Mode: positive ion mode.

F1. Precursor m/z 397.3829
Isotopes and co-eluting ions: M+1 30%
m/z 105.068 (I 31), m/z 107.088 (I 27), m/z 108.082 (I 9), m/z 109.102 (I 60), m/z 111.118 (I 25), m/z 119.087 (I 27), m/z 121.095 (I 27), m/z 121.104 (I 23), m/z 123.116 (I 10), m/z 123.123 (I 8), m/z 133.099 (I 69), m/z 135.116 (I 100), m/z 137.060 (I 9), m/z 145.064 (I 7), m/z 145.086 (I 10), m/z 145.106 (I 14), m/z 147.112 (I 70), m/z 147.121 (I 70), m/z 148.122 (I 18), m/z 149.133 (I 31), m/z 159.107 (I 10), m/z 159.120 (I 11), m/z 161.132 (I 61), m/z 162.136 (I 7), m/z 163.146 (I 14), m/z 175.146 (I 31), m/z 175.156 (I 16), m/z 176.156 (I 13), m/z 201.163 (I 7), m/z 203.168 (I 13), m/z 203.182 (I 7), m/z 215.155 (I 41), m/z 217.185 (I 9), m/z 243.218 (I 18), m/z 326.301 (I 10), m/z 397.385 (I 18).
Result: The ion is C29H49+. Possibly formed in the source. Some main peaks are unassigned, so the spectrum may be mixed. RT 3.4 min. CE 20.

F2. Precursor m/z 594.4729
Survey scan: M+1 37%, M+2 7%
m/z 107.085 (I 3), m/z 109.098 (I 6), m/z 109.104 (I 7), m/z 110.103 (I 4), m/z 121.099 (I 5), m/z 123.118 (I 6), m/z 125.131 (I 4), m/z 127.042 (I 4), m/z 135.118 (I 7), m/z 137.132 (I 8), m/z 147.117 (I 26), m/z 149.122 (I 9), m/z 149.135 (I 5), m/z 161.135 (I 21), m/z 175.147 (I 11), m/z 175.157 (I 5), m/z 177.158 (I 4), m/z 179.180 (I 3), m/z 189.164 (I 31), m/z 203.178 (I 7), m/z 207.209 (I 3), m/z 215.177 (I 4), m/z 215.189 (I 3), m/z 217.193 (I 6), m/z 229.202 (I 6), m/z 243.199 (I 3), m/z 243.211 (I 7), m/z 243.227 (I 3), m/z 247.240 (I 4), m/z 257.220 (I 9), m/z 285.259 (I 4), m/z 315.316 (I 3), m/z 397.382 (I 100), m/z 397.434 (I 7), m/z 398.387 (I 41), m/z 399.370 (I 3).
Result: Tentatively Daucosterol, CCC(CCC(C)C1CCC2C3CC=C4CC(OC5OC(CO)C(O)C(O)C5O)CCC4(C)C3CCC12C)C(C)C or a related isomer (C35H60O6, [M+NH4]+). Class: Steroids and steroid derivatives. RT 3.4 min. CE 20.
Fragment ions: 397.382 C29H49+ | 285.259 C21H33+ | 243.211 C18H27+ | 203.178 C15H23+ | 189.164 C14H21+ | 175.147 C13H19+ | 147.117 C11H15+ | 137.132 C10H17+ | 135.118 C10H15+ | 123.118 C9H15+ | 121.099 C9H13+
Possible structures for C35H60O6 [M+NH4]+ (probability): 53% Daucosterol, CCC(CCC(C)C1CCC2C3CC=C4CC(OC5OC(CO)C(O)C(O)C5O)CCC4(C)C3CCC12C)C(C)C | 7% CCC(CCC(C)C1CCC2(C)C3CC=C4CC(OC5OC(CO)C(O)C(O)C5O)CCC4C3CCC12C)C(C)C | 4% CCC(CCC(C)C1CCC2C3CC=C4C(OC5OC(CO)C(O)C(O)C5O)CCCC4(C)C3CCC12C)C(C)C | 36% something else

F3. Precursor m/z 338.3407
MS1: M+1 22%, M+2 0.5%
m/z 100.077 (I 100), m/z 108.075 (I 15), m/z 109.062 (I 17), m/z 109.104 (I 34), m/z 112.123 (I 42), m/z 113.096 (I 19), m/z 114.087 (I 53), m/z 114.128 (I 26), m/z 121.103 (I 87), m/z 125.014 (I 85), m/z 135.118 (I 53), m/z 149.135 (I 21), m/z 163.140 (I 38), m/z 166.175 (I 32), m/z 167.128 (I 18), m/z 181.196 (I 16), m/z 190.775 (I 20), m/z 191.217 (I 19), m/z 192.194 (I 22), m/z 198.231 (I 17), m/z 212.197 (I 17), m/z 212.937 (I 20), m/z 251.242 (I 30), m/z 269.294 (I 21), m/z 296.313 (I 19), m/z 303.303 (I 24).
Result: Best ion formula, uncertain: C22H44NO+. Some main peaks are unassigned, so the spectrum may be mixed. RT 3.4 min. CE 20.

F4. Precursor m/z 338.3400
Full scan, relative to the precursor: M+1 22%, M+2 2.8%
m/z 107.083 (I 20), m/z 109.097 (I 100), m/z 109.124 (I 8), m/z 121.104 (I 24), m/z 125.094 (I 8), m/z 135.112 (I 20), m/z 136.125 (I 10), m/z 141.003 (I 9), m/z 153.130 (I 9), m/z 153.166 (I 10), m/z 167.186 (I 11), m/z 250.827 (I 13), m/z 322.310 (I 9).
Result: The ion is C22H44NO+. This scan alone may not settle the call. Some main peaks are unassigned, so the spectrum may be mixed. RT 3.4 min. CE 20.

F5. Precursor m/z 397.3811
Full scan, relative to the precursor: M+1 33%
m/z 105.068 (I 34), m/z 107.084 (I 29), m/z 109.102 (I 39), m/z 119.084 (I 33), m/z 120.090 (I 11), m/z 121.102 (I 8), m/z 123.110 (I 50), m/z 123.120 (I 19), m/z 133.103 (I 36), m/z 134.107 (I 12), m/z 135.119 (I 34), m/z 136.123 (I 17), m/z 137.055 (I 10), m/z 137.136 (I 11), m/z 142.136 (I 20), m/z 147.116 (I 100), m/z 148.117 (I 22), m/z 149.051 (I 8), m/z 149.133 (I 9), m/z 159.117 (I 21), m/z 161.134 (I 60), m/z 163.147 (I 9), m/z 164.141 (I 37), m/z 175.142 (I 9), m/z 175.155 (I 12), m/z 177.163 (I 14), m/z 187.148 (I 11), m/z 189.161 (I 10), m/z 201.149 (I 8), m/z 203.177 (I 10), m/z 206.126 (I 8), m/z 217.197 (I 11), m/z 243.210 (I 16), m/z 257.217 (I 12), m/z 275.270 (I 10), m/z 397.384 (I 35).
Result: Best ion formula, uncertain: C29H49+. Possibly formed in the source. Some main peaks are unassigned, so the spectrum may be mixed. RT 3.4 min. CE 20.

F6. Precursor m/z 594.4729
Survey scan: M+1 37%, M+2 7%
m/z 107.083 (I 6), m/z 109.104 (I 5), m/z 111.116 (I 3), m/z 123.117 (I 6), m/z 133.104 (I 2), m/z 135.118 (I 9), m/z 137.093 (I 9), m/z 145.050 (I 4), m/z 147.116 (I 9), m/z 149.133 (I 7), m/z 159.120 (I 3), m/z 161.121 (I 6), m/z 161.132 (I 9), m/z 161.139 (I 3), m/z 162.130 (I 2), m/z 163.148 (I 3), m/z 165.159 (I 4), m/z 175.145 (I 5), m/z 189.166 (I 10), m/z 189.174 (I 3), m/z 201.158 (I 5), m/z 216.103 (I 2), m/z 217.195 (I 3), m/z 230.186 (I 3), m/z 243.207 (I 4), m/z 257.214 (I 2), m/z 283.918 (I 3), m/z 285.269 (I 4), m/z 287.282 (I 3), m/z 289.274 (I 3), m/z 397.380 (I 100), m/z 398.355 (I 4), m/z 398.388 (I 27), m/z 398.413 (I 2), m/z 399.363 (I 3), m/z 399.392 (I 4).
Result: Ion C35H64NO6+, likely [M+NH4]+ of C35H60O6; structure open. Class: Steroids and steroid derivatives. RT 3.4 min. CE 20.
Fragment ions: 397.380 C29H49+ | 189.166 C14H21+ | 161.132 C12H17+ | 149.133 C11H17+ | 147.116 C11H15+ | 145.050 C6H9O4+ | 135.118 C10H15+ | 123.117 C9H15+

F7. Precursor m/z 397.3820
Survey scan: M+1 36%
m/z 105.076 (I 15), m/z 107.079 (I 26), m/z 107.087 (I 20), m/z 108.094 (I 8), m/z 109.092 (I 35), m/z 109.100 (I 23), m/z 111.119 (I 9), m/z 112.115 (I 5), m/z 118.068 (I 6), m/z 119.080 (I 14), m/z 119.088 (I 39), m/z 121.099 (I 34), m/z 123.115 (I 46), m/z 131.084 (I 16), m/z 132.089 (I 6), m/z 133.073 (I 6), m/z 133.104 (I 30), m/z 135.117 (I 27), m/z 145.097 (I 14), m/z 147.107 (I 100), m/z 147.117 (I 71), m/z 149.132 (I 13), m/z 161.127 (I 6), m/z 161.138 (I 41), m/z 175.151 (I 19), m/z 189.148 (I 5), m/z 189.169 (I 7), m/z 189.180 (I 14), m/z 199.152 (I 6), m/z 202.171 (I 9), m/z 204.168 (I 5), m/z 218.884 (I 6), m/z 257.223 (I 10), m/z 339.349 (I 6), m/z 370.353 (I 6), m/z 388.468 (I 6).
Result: The ion is C29H49+. Possibly formed in the source. Some main peaks are unassigned, so the spectrum may be mixed. RT 3.4 min. CE 20.

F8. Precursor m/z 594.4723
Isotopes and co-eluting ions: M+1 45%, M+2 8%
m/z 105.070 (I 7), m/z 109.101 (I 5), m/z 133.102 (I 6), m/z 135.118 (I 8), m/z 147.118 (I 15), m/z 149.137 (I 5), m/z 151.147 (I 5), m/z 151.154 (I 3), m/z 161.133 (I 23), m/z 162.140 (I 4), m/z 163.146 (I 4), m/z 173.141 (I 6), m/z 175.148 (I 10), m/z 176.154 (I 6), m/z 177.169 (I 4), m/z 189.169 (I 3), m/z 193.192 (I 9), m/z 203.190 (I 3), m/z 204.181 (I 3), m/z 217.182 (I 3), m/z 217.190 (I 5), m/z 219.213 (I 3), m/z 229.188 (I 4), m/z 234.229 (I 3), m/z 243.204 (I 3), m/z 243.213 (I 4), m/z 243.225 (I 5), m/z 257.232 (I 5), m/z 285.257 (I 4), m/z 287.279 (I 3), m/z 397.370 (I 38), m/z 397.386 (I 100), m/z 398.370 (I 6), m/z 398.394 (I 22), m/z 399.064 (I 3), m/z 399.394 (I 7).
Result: [M+NH4]+ of C35H60O6; probably Daucosterol, CCC(CCC(C)C1CCC2C3CC=C4CC(OC5OC(CO)C(O)C(O)C5O)CCC4(C)C3CCC12C)C(C)C or a near isomer. RT 3.4 min. CE 20.
Fragment ions: 397.386 C29H49+ | 397.370 C25H49O3+ | 243.213 C18H27+ | 175.148 C13H19+ | 161.133 C12H17+ | 151.147 C11H19+ | 147.118 C11H15+ | 135.118 C10H15+ | 133.102 C10H13+ | 109.101 C8H13+ | 105.070 C8H9+
Possible structures for C35H60O6 [M+NH4]+ (probability): 32% Daucosterol, CCC(CCC(C)C1CCC2C3CC=C4CC(OC5OC(CO)C(O)C(O)C5O)CCC4(C)C3CCC12C)C(C)C | 4% CCC(CCC(C)C1CCC2(C)C3CC=C4CC(OC5OC(CO)C(O)C(O)C5O)CCC4C3CCC12C)C(C)C | 3% CCC(CCC(C)C1CCC2C3CC=C4C(OC5OC(CO)C(O)C(O)C5O)CCCC4(C)C3CCC12C)C(C)C | 61% something else

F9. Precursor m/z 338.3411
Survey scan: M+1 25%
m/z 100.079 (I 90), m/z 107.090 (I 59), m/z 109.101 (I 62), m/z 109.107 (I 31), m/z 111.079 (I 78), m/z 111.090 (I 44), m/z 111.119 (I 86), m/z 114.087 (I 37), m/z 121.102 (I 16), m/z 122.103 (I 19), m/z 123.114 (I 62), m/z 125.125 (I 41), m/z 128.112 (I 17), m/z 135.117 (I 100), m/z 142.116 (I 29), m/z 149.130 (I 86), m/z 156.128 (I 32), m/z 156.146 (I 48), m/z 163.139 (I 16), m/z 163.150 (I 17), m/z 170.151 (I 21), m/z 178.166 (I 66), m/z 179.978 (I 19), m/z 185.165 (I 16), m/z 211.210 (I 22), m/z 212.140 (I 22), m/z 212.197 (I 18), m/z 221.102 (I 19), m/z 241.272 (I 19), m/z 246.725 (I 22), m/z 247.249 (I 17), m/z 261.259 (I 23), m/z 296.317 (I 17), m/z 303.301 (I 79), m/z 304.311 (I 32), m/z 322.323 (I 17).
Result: Best ion formula, uncertain: C22H44NO+. Some main peaks are unassigned, so the spectrum may be mixed. RT 3.3 min. CE 20.

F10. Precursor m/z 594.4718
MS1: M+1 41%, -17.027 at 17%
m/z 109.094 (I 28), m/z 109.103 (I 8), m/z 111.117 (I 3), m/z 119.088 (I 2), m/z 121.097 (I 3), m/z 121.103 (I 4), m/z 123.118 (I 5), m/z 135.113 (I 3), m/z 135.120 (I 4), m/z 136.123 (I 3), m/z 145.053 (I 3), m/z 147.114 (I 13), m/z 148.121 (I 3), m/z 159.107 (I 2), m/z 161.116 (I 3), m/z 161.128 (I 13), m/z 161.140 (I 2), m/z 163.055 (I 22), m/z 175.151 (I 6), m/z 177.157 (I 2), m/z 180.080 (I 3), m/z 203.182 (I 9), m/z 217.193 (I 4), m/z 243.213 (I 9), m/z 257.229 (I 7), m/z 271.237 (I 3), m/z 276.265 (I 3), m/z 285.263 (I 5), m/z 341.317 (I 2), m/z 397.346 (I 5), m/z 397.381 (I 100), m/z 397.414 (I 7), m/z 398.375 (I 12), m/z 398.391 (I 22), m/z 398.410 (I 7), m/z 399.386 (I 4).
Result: Tentatively Daucosterol, CCC(CCC(C)C1CCC2C3CC=C4CC(OC5OC(CO)C(O)C(O)C5O)CCC4(C)C3CCC12C)C(C)C or a related isomer (C35H60O6, [M+NH4]+). Class: Steroids and steroid derivatives. RT 3.4 min. CE 20.
Fragment ions: 397.381 C29H49+ | 257.229 C19H29+ | 243.213 C18H27+ | 217.193 C16H25+ | 163.055 C13H7+ | 123.118 C9H15+ | 109.103 C8H13+
Possible structures for C35H60O6 [M+NH4]+ (probability): 26% Daucosterol, CCC(CCC(C)C1CCC2C3CC=C4CC(OC5OC(CO)C(O)C(O)C5O)CCC4(C)C3CCC12C)C(C)C | 74% something else

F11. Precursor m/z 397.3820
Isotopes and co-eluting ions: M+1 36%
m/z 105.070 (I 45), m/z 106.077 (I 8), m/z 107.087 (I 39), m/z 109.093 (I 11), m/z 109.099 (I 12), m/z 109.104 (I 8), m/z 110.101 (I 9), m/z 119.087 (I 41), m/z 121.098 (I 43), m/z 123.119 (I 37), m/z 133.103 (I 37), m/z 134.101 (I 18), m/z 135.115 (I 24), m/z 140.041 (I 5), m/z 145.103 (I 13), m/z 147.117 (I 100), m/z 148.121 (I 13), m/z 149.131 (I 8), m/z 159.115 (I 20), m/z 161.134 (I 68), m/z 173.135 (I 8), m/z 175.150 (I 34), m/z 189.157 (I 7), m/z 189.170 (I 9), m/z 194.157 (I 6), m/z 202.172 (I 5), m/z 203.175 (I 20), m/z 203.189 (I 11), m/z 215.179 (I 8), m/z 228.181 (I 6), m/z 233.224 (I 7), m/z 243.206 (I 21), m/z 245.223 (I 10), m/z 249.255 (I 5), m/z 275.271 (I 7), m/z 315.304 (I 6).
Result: The ion is C29H49+. Possibly formed in the source. RT 3.4 min. CE 20.

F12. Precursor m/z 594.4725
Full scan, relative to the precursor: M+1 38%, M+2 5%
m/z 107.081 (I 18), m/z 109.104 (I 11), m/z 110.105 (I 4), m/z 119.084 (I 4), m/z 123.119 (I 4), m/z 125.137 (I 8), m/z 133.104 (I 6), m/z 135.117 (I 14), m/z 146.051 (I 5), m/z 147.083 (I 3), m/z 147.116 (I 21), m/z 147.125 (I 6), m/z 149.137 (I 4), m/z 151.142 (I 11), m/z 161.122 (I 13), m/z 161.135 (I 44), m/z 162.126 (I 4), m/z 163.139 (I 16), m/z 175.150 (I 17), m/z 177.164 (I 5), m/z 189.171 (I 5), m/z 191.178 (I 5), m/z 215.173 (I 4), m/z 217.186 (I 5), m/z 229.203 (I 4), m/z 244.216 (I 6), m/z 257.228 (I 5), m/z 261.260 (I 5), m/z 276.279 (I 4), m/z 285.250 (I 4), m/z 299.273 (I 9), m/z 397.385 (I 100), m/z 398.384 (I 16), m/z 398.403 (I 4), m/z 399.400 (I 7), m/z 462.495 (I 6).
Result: Ion C35H64NO6+, likely [M+NH4]+ of C35H60O6; structure open. RT 3.4 min. CE 20.

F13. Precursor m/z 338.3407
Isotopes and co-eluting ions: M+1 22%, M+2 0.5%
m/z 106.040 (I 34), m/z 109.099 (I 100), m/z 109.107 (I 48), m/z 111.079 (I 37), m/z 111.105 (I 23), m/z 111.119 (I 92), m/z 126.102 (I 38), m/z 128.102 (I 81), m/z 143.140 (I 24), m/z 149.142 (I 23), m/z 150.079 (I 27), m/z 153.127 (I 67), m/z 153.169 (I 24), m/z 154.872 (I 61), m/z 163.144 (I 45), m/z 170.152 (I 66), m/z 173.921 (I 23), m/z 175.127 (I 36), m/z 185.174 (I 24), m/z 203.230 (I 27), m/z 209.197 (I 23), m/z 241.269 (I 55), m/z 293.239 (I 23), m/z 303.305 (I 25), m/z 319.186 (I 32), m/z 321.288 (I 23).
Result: The ion is C22H44NO+. This scan alone may not settle the call. Some main peaks are unassigned, so the spectrum may be mixed. RT 3.4 min. CE 20.

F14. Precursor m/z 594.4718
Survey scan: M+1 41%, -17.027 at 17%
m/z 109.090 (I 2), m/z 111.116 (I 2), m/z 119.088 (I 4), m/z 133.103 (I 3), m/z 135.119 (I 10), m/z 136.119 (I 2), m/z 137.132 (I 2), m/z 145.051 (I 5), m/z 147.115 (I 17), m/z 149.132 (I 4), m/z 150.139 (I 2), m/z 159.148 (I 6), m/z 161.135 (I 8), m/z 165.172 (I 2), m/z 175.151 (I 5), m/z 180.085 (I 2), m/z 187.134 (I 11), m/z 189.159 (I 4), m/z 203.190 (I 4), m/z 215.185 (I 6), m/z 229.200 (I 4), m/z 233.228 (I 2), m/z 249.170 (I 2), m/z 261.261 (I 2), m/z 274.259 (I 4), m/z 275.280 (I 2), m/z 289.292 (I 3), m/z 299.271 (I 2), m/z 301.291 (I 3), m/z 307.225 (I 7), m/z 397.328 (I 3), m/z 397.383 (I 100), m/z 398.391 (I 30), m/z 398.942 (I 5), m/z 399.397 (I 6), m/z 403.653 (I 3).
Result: Ion C35H64NO6+, likely [M+NH4]+ of C35H60O6; structure open. Class: Steroids and steroid derivatives. RT 3.4 min. CE 20.
Fragment ions: 397.383 C29H49+ | 307.225 C19H31O3+ | 187.134 C10H19O3+ | 149.132 C11H17+ | 145.051 C6H9O4+

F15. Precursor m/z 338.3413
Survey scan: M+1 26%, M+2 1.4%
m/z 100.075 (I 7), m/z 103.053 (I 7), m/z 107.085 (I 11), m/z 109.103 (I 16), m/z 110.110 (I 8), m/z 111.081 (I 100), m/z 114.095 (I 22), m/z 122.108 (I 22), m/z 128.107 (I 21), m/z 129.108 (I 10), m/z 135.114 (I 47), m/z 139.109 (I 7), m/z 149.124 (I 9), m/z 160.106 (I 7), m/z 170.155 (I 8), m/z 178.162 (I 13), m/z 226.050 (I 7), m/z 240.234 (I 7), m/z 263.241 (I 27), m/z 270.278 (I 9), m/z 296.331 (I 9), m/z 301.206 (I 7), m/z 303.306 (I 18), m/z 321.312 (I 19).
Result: Best ion formula, uncertain: C22H44NO+. RT 3.4 min. CE 20.
Fragment ions: 303.306 C22H39+ | 296.331 C20H42N+ | 270.278 C17H36NO+ | 240.234 C15H30NO+ | 170.155 C10H20NO+ | 128.107 C7H14NO+ | 111.081 C7H11O+ | 109.103 C8H13+ | 107.085 C8H11+ | 100.075 C5H10NO+

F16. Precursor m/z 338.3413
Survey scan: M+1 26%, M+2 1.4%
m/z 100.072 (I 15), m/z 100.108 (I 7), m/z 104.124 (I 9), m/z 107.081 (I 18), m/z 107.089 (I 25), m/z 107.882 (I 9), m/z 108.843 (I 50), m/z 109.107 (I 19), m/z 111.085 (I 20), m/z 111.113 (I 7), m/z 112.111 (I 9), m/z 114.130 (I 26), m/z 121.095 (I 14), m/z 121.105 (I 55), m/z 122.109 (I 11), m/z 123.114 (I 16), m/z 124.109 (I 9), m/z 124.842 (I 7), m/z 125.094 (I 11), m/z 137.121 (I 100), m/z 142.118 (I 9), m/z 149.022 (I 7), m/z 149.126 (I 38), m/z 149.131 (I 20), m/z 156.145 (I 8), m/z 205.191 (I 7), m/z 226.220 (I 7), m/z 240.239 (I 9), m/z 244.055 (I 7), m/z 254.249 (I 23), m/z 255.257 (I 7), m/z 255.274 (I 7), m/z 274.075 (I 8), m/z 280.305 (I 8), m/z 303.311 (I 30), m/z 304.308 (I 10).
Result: The ion is C22H44NO+. This scan alone may not settle the call. Some main peaks are unassigned, so the spectrum may be mixed. RT 3.4 min. CE 20.

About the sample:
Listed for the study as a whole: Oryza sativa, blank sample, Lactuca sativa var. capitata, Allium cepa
Mass spectrometer: Waters Xevo G2 Q-Tof
Sample: organism: Actinidia deliciosa; tissue: pericarp
Dataset: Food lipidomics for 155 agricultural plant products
